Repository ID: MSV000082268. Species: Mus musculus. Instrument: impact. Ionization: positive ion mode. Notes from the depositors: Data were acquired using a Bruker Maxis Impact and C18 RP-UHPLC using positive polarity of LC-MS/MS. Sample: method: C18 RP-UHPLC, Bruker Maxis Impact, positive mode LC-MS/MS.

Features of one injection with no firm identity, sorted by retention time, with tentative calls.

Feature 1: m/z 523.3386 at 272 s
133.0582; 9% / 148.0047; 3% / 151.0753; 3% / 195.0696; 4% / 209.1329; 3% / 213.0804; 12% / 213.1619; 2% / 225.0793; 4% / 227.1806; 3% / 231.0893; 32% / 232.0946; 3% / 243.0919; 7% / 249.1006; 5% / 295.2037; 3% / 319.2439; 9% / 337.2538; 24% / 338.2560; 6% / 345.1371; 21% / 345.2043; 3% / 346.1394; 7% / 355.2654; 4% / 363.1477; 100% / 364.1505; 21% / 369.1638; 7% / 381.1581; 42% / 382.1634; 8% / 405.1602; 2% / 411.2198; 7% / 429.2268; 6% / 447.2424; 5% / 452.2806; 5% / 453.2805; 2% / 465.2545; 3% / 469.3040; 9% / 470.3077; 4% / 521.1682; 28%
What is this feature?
Ion formula C28H47N2O7+; adduct and structure open. This scan alone may not settle the call. Much of the strong signal is not assigned to this ion.

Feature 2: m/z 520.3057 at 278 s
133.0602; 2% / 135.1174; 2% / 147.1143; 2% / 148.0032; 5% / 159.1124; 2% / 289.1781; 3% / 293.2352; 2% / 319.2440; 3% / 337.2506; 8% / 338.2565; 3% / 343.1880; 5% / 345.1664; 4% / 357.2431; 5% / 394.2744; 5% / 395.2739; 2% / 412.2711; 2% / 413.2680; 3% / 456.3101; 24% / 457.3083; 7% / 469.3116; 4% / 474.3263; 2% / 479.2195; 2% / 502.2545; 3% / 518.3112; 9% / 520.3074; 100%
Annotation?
Ion formula probably C27H47NNaO5S+. Another ion of the same compound would help confirm this.

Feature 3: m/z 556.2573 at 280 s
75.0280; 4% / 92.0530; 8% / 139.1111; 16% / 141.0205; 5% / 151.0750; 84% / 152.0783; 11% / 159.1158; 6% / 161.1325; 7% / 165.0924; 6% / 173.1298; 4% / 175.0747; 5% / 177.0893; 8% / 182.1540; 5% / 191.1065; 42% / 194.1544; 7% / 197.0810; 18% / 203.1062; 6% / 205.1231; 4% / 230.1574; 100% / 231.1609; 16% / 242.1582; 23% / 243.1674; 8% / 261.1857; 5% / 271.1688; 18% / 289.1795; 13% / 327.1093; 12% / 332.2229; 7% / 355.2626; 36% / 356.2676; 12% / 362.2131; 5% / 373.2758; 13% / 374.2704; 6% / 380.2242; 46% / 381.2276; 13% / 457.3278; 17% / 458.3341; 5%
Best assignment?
Neutral losses: C6H8O6 to 380.2242. C27H42NO9S+; most likely C27H41NO9S as [M+H]+. No structure assigned.
Ranked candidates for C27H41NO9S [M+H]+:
  CSCCNC(=O)C(C)CCCC1(C)CCc2cc(OC3OC(C(=O)O)C(O)C(O)C3O)c(C)c(C)c2O1 (in silico): 0.17
  other: 0.83
